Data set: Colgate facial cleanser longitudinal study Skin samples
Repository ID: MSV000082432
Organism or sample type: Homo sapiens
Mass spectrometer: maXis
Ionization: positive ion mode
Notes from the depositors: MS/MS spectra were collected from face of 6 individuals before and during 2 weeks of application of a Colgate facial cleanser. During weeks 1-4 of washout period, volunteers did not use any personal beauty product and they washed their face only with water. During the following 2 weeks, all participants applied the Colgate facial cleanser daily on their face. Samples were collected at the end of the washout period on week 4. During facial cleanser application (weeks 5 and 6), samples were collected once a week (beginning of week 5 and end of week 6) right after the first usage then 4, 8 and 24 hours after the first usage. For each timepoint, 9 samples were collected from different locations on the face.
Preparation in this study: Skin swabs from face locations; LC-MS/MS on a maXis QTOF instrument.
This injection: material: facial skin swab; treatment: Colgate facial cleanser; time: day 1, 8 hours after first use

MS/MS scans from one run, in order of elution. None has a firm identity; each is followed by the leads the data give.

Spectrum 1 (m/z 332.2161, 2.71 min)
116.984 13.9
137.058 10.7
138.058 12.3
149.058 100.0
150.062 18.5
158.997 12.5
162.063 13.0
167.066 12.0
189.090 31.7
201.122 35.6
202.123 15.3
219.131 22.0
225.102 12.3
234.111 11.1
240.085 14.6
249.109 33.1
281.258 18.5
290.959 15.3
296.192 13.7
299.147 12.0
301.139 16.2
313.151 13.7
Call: Best ion formula, uncertain: C15H30N3O5+. This scan alone may not settle the call.

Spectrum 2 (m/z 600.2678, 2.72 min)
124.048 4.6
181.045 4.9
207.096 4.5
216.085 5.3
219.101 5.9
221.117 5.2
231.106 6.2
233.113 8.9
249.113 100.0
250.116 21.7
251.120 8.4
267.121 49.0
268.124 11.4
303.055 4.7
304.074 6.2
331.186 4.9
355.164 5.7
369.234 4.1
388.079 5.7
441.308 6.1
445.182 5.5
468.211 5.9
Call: Tentatively Lyoniresinol 9'-glucoside, COc1cc(C2c3c(cc(OC)c(O)c3OC)CC(CO)C2COC2OC(CO)C(O)C(O)C2O)cc(OC)c1O or a related isomer (C28H38O13, [M+NH4]+). Likely class: Lignan glycosides. Estimated probability 0.54.
Candidates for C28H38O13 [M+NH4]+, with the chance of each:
  Lyoniresinol 9'-glucoside, COc1cc(C2c3c(cc(OC)c(O)c3OC)CC(CO)C2COC2OC(CO)C(O)C(O)C2O)cc(OC)c1O (0.54)
  Lyoniresinol 9-glucoside, COc1cc(C2c3c(cc(OC)c(O)c3OC)CC(COC3OC(CO)C(O)C(O)C3O)C2CO)cc(OC)c1O (0.17)
  not listed (0.29)
Peaks:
  216.085: C9H14NO5+
  219.101: C13H15O3+
  221.117: C13H17O3+
  249.113: C14H17O4+
  267.121: C14H19O5+
  303.055: C8H15O12+

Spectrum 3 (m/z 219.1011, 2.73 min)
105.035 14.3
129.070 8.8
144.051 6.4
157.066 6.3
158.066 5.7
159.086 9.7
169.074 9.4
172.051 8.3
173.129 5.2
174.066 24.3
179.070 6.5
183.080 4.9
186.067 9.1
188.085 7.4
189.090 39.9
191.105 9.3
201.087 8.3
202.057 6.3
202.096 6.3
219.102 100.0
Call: C13H15O3+; most likely C13H14O3 as [M+H]+. No structure assigned. Estimated probability 0.72.
Candidates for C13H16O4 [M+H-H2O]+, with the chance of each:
  CC(=O)c1ccc2c(c1)C(O)C(C(C)(C)O)O2 (0.12)
  not listed (0.88)
Peaks:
  105.035: C7H5O+ (loss of C6H10O2)
  129.070: C10H9+ (loss of C3H6O3)
  179.070: C10H11O3+ (loss of C3H4)
  183.080: C13H11O+ (loss of 2 H2O)
  189.090: C12H13O2+ (loss of CH2O)
  191.105: C12H15O2+ (loss of CO)
  219.102: C13H15O3+ (precursor)

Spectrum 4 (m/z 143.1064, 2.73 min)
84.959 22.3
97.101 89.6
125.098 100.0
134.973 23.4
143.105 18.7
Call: C8H15O2+; most likely C8H14O2 as [M+H]+. No structure assigned.

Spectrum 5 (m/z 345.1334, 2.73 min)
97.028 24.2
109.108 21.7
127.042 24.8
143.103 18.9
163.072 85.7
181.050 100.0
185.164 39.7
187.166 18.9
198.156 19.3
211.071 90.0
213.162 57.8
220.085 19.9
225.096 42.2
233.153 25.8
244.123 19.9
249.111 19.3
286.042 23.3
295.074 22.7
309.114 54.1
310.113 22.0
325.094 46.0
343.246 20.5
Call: Best ion formula, uncertain: C19H21O6+. This scan alone may not settle the call. Some main peaks are unassigned, so the spectrum may be mixed.

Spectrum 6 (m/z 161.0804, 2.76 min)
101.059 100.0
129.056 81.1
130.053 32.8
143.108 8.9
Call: C7H13O4+; most likely C7H12O4 as [M+H]+. No structure assigned. Estimated probability 0.89.
Peaks:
  101.059: C5H9O2+ (loss of C2H4O2)
  129.056: C6H9O3+ (loss of CH4O)

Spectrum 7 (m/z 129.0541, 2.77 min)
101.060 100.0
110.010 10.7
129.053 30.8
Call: C6H9O3+; most likely C6H8O3 as [M+H]+. No structure assigned. Estimated probability 0.77.
Candidates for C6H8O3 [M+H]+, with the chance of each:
  Furaneol, CC1=C(O)C(=O)C(C)O1 (0.08)
  3-ethenyl-1,4-dioxan-2-one, C=CC1OCCOC1=O (0.05)
  5-hydroxy-3,4-dimethyl-3H-furan-2-one, CC1=C(O)OC(=O)C1C (0.05)
  not listed (0.82)
Peaks:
  101.060: C5H9O2+ (loss of CO)

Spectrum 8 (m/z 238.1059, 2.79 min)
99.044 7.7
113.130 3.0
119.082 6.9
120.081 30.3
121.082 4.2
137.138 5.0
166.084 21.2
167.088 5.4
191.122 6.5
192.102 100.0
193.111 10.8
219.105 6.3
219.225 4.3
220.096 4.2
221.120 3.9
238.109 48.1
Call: C12H16NO4+; most likely C12H15NO4 as [M+H]+. No structure assigned. This scan alone may not settle the call. Estimated probability 0.92.
Candidates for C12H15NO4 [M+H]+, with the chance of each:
  N-lactoyl-phenylalanine, CC(O)C(=O)NC(Cc1ccccc1)C(=O)O (0.34)
  3-hydroxypropionyl phenylalanine, O=C(CCO)NC(Cc1ccccc1)C(=O)O (0.09)
  2-[(2-methoxyacetyl)amino]-3-phenylpropanoic acid, COCC(=O)NC(Cc1ccccc1)C(=O)O (0.04)
  not listed (0.53)
Peaks:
  99.044: C5H7O2+ (loss of C7H9NO2)
  120.081: C8H10N+ (loss of C4H6O4)
  192.102: C11H14NO2+ (loss of CH2O2)
  220.096: C12H14NO3+ (loss of H2O)
  238.109: C12H16NO4+ (precursor)

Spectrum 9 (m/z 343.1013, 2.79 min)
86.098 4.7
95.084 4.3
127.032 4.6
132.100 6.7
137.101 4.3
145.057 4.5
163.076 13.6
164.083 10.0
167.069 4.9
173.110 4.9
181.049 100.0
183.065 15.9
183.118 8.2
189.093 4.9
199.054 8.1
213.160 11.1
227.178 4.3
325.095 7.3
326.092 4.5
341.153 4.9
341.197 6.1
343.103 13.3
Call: Best ion formula, uncertain: C15H19O9+. Estimated probability 0.58.
Peaks:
  95.084: C7H11+
  163.076: C10H11O2+ (loss of C5H8O7)
  167.069: C9H11O3+ (loss of C6H8O6)
  181.049: C9H9O4+ (loss of C6H10O5)
  183.065: C9H11O4+ (loss of C6H8O5)
  343.103: C15H19O9+ (precursor)

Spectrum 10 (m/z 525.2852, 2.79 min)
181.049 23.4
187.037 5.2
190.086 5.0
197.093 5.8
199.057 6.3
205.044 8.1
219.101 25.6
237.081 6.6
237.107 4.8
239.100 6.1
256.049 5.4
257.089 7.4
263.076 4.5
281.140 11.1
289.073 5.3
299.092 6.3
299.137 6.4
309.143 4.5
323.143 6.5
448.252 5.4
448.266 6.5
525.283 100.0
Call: Composition C22H46NaO12+; not identified further. Another ion of the same compound would help confirm this.

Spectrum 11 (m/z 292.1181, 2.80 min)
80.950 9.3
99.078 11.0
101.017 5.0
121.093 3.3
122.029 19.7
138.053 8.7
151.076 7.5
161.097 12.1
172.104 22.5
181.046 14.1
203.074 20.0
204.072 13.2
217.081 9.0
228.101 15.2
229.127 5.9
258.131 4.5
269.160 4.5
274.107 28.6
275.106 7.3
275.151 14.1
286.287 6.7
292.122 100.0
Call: Best ion formula, uncertain: C12H22NO5S+. This scan alone may not settle the call.

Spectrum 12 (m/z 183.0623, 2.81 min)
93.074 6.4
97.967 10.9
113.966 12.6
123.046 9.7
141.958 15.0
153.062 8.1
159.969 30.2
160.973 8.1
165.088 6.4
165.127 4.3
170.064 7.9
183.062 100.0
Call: Composition C7H12NaO4+; not identified further. Another ion of the same compound would help confirm this.

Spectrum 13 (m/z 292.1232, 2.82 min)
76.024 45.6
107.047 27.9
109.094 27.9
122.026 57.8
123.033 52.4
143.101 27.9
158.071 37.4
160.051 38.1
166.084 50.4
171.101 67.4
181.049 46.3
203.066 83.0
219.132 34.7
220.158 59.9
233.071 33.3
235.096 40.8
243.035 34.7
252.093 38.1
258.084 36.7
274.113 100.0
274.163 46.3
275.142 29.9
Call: Best ion formula, uncertain: C12H22NO5S+. This scan alone may not settle the call.

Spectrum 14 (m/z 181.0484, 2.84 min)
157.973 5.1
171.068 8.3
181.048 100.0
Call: Best ion formula, uncertain: C9H9O4+. This scan alone may not settle the call.

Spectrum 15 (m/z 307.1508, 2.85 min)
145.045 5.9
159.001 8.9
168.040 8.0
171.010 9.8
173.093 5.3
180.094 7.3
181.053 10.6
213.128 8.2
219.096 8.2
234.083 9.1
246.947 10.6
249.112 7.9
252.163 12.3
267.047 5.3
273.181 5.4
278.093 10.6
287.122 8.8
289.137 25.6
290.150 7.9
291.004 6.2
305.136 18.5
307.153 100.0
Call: Best ion formula, uncertain: C15H24NaO5+.

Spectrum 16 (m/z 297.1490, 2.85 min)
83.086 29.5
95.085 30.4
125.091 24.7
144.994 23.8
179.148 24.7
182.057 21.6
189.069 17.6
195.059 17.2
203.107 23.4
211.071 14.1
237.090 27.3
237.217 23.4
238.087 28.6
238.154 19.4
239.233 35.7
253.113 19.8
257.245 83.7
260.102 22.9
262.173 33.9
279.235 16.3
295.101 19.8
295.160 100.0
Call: Composition C19H21O3+; not identified further. This scan alone may not settle the call. Some main peaks are unassigned, so the spectrum may be mixed.

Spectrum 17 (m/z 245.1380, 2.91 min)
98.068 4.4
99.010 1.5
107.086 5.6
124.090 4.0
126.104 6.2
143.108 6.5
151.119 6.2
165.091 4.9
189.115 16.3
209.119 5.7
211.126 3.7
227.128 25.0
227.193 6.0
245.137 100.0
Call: C12H21O5+; most likely C12H20O5 as [M+H]+. No structure assigned. This scan alone may not settle the call. Estimated probability 0.79.
Candidates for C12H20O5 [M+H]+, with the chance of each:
  6-Oxododecanedioic acid, O=C(O)CCCCCC(=O)CCCCC(=O)O (0.10)
  not listed (0.90)
Peaks:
  107.086: C8H11+ (loss of C4H10O5)
  165.091: C10H13O2+ (loss of C2H8O3)
  209.119: C12H17O3+ (loss of 2 H2O)
  227.128: C12H19O4+ (loss of H2O)
  245.137: C12H21O5+ (precursor)

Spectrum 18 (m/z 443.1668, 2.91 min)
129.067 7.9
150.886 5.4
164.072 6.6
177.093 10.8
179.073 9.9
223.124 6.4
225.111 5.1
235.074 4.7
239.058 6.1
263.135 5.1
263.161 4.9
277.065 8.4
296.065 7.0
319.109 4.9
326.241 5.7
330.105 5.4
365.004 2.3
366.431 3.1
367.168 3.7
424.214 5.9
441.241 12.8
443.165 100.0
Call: Best ion formula, uncertain: C22H28NaO8+. This scan alone may not settle the call.

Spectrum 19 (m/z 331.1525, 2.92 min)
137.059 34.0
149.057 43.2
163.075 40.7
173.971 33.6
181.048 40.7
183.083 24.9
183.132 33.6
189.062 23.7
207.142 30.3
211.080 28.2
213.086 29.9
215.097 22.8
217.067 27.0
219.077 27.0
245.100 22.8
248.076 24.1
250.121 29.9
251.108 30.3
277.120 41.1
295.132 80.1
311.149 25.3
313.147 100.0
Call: Best ion formula, uncertain: C19H23O5+. Some main peaks are unassigned, so the spectrum may be mixed.

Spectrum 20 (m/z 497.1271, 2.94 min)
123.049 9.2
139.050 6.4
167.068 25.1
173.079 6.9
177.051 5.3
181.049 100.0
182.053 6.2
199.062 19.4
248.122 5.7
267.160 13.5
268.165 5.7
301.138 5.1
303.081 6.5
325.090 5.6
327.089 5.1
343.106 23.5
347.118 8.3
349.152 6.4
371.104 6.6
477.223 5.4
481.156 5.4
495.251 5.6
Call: Tentatively COc1cc(C(=O)OCC2OC(Oc3cc(C(=O)O)ccc3O)C(O)C(O)C2O)cc(OC)c1O or a related isomer (C22H24O13, [M+H]+). Likely class: Tannins. This scan alone may not settle the call. Estimated probability 0.52.
Peaks:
  181.049: C9H9O4+
  325.090: C15H17O8+ (loss of C7H8O5)

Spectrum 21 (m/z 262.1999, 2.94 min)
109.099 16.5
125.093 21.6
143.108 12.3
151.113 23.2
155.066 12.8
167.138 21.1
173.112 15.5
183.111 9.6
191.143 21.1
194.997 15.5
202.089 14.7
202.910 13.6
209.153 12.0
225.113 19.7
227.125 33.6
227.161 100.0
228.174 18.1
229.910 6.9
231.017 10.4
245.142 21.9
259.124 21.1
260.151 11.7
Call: Composition C13H28NO4+; not identified further. This scan alone may not settle the call. Some main peaks are unassigned, so the spectrum may be mixed.

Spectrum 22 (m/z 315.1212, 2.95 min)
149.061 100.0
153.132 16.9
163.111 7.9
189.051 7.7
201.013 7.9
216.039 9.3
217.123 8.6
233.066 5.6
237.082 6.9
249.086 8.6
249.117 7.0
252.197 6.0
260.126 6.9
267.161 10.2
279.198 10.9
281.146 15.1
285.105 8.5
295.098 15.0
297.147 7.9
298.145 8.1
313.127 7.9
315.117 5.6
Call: Best ion formula, uncertain: C18H19O5+. This scan alone may not settle the call. Estimated probability 0.72.
Peaks:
  149.061: C9H9O2+ (loss of C9H10O3)
  163.111: C11H15O+ (loss of C7H4O4)
  217.123: C14H17O2+ (loss of C4H2O3)
